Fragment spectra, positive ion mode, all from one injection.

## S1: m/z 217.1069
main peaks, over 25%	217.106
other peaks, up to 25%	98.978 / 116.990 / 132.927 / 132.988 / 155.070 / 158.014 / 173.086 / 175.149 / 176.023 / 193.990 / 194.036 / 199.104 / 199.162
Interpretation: Ion formula probably C10H17O5+. The call may need more than this one scan. It comes off at 6 s.

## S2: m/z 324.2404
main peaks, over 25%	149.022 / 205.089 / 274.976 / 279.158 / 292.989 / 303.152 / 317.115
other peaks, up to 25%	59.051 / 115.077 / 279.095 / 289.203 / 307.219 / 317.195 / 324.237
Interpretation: Losses from the precursor: H2O + NH3 to 289.203. It comes off at 9 s.

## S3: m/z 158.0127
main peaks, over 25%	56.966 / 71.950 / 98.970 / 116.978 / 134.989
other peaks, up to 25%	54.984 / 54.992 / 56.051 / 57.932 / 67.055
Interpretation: Likely inorganic or metal-containing ion. It comes off at 10 s.

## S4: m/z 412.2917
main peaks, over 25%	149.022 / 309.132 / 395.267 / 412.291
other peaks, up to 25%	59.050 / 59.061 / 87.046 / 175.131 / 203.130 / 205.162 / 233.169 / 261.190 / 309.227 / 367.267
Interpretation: Losses from the precursor: NH3 to 395.267. Low-mass fragments fit 59.061 C2H7N2+, 59.050 C3H7O+. It comes off at 11 s.

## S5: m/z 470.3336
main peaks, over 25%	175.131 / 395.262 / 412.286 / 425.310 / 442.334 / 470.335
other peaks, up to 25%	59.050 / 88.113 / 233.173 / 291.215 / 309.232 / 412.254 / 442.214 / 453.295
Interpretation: Low-mass fragments fit 88.113 C5H14N+, 59.050 C3H7O+. It comes off at 12 s.

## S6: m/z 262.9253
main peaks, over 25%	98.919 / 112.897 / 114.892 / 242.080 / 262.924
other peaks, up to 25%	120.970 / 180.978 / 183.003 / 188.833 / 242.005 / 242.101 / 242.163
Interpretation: Likely inorganic or metal-containing ion. It comes off at 23 s.

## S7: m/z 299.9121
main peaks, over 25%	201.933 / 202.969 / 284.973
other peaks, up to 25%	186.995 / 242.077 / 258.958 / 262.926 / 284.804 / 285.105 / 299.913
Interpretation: Likely inorganic or metal-containing ion. It comes off at 23 s.

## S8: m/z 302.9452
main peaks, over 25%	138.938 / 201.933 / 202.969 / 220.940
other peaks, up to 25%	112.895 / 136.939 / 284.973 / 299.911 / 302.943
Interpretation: Likely inorganic or metal-containing ion. It comes off at 23 s.

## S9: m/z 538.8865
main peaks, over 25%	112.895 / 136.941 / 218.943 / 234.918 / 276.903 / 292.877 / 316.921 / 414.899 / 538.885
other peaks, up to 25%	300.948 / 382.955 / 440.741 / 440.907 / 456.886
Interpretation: Likely inorganic or metal-containing ion. It comes off at 24 s.

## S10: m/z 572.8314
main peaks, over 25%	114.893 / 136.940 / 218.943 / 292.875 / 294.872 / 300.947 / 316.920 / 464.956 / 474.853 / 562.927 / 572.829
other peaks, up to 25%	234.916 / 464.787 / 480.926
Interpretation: Likely inorganic or metal-containing ion. It comes off at 24 s.

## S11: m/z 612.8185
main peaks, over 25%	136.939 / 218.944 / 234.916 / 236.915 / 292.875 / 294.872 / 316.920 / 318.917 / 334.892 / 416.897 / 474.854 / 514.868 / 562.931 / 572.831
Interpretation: Likely inorganic or metal-containing ion. It comes off at 24 s.

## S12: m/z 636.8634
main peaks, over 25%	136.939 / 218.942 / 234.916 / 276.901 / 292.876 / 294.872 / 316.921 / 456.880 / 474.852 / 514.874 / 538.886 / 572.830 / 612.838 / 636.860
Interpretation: Likely inorganic or metal-containing ion. It comes off at 24 s.

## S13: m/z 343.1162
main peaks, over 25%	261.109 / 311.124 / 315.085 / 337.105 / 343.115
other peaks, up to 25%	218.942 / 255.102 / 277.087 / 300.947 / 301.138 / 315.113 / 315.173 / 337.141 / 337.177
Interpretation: Ion formula probably C19H19O6+. Possibly formed in the source. Much of the strong signal is not assigned to this ion. It comes off at 29 s.

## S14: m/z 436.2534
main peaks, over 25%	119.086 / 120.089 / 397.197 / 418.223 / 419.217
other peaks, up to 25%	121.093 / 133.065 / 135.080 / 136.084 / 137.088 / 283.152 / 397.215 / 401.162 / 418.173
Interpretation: Low-mass fragments fit 119.086 C9H11+. It comes off at 36 s.

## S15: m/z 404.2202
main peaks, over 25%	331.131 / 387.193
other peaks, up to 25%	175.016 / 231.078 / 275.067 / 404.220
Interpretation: Likely metal adduct ion. It comes off at 43 s.

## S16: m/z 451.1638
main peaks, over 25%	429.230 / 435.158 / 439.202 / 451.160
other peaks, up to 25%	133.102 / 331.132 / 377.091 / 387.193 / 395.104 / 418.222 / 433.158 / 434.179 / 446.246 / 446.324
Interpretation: Losses from the precursor: C4H8 to 395.104. Low-mass fragments fit 133.102 C10H13+. It comes off at 52 s.

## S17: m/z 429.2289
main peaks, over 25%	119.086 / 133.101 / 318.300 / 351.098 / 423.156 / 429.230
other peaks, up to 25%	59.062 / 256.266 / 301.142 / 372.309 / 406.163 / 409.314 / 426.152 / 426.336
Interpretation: Low-mass fragments fit 133.101 C10H13+, 119.086 C9H11+. It comes off at 59 s.

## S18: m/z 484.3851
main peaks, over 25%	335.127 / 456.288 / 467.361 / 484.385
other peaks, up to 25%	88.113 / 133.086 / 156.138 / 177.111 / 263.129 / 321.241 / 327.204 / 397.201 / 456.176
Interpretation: Ion formula probably C24H54NO8+. The call may need more than this one scan. Much of the strong signal is not assigned to this ion. It comes off at 66 s.

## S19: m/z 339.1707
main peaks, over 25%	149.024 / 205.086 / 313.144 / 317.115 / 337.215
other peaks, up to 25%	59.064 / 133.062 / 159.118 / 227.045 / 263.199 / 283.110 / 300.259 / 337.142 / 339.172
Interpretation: Losses from the precursor: C4H8 to 283.110. Low-mass fragments fit 159.118 C12H15+. It comes off at 68 s.

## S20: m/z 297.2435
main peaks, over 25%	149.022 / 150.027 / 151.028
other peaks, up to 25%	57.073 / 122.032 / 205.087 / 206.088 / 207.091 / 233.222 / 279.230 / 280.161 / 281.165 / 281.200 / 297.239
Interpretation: Ion formula probably C18H33O3+. The call may need more than this one scan. Much of the strong signal is not assigned to this ion. It comes off at 69 s.

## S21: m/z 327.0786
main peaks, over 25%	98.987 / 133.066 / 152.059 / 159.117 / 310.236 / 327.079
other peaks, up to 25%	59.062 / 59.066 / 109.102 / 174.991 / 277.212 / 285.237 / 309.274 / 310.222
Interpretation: Low-mass fragments fit 109.102 C8H13+. It comes off at 71 s.

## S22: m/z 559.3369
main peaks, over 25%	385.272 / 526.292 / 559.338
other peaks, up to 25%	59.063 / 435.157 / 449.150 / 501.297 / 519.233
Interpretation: Tentative formulas, best first: C31H47N2O7+ (score 0.10, explains 54%). It comes off at 73 s.

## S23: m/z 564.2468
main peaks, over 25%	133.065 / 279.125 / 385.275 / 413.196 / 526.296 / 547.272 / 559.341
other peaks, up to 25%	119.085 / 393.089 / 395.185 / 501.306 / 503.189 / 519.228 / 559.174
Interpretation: Ion formula probably C27H44KNO7P+. This ion alone may not settle the call. It comes off at 73 s.

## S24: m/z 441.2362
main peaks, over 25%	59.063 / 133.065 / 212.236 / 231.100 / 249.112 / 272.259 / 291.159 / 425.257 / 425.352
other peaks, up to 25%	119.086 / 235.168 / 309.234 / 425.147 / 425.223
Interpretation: Low-mass fragments fit 119.086 C9H11+. It comes off at 75 s.

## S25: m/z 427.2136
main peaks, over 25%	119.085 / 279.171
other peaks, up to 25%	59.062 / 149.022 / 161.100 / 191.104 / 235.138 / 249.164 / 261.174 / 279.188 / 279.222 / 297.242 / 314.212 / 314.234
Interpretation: Ion formula probably C25H32ClN2O2+. It comes off at 77 s.
Peak assignments: 119.085 C9H11+; 261.174 C13H26ClN2O+; 279.188 C18H28Cl+; 314.212 C20H28NO2+

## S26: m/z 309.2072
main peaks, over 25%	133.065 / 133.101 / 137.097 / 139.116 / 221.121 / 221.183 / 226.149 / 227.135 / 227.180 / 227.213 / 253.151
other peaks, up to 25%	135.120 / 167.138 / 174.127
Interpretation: Low-mass fragments fit 137.097 C9H13O+, 133.101 C10H13+. It comes off at 84 s.

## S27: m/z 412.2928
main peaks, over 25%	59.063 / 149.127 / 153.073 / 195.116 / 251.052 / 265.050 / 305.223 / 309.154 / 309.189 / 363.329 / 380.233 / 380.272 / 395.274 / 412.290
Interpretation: Low-mass fragments fit 149.127 C6H17N2O2+. It comes off at 85 s.

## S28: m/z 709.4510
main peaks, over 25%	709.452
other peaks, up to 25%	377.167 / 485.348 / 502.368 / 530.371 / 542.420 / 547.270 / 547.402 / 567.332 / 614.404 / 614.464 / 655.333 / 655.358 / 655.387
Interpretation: Ion formula probably C34H70KO12+. This ion alone may not settle the call. It comes off at 86 s.

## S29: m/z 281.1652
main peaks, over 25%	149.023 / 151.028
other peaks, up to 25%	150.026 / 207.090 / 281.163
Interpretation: Ion formula probably C16H23O4+. The selected precursor is its M+2 isotope peak. It comes off at 87 s.

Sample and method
Organism: Mus musculus
Time: 1 year old
Material: retinal tissue
Genotype: wild type
Dataset: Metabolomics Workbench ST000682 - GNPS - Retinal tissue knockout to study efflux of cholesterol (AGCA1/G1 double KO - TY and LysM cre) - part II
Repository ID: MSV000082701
